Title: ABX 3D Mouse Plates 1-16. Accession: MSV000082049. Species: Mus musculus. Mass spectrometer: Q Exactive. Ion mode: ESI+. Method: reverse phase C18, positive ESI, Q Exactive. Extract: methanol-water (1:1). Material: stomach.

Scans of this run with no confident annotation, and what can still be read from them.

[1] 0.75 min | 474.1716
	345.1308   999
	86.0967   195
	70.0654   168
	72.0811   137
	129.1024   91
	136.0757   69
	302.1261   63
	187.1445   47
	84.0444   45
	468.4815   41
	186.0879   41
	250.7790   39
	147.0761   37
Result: Losses from the precursor: C5H7NO3 to 345.1308. [M+H]+ of C20H23N7O7; best candidate, uncertain: Folinic acid, Nc1nc(=O)c2c([nH]1)NCC(CNc1ccc(C(=O)NC(CCC(=O)O)C(=O)O)cc1)N2C=O. (p = 0.51).
Chance of each structure for C20H23N7O7 [M+H]+: Folinic acid, Nc1nc(=O)c2c([nH]1)NCC(CNc1ccc(C(=O)NC(CCC(=O)O)C(=O)O)cc1)N2C=O 0.51 | 10-Formyltetrahydrofolate, Nc1nc2c(c(=O)[nH]1)NC(CN(C=O)c1ccc(C(=O)NC(CCC(=O)O)C(=O)O)cc1)CN2 0.12 | Nc1nc(O)c2c(n1)NC(CNc1ccc(C(=O)NC(CCC(=O)O)C(=O)O)cc1)CN2C=O 0.07 | CN1C(=O)c2nc(N)nc(=O)n2CC1CNc1ccc(C(=O)NC(CCC(=O)O)C(=O)O)cc1 0.05 | Nc1nc2c(c(=O)[nH]1)NC(CNc1ccc(C(=O)NC(CCC(=O)O)C(=O)O)cc1)CN2C=O 0.05 | not listed 0.20

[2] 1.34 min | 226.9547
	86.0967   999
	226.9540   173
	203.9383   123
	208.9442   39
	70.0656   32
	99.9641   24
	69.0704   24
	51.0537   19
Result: Likely inorganic or metal-containing ion. This scan alone may not settle the call. (p = 0.77)

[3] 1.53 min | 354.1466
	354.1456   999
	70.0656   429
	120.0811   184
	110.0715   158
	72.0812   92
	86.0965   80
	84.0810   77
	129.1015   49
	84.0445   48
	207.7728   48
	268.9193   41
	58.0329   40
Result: Ion formula probably C19H20N3O4+. (p = 0.65)

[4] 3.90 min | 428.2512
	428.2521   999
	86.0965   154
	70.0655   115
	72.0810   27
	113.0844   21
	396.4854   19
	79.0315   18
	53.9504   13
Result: C22H35N3NaO4+; most likely C22H35N3O4 as [M+Na]+. No structure assigned. Class: Polypeptides. This ion alone may not settle the call. (p = 0.86)

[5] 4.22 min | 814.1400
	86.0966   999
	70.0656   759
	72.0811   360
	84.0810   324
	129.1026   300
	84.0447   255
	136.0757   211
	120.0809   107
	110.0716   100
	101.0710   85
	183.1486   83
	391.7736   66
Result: By mass alone: 86.0966 C5H12N+, 72.0811 C4H10N+, 70.0656 C4H8N+. Often a marker: 86.0966 (leucine or isoleucine immonium), 70.0656 (proline immonium); isomers are possible. No confident formula. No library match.

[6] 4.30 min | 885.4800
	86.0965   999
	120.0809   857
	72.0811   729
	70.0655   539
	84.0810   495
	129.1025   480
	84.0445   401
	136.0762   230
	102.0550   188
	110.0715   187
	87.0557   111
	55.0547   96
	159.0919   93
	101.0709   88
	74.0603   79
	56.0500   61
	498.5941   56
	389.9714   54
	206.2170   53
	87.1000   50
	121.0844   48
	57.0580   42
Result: By mass alone: 120.0809 C8H10N+, 86.0965 C5H12N+, 72.0811 C4H10N+. Often a marker: 120.0809 (phenylalanine immonium), 86.0965 (leucine or isoleucine immonium); isomers are possible. No confident formula. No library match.

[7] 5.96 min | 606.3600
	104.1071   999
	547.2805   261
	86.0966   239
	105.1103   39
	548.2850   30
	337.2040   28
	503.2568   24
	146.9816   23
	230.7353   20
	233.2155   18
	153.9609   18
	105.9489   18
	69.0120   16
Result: By mass alone: 104.1071 C5H14NO+, 86.0966 C5H12N+. Often a marker: 104.1071 (choline), 86.0966 (leucine or isoleucine immonium); isomers are possible. No confident formula. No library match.

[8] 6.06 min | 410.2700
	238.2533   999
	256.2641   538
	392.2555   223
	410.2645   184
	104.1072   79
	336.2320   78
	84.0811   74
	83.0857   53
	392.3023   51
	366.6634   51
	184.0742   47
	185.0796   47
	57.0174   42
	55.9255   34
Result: Tentative formulas, best first: C26H36NO3+ (score 0.85, explains 62%). The first would be C26H35NO3 as [M+H]+. If C26H36NO3+: peaks explained: 336.2320 C23H30NO+, 104.1072 C5H14NO+, 84.0811 C5H10N+. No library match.

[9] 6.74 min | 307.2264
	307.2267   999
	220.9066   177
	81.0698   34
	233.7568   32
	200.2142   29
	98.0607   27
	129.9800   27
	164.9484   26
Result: Composition C19H31O3+; not identified further. This scan alone may not settle the call.
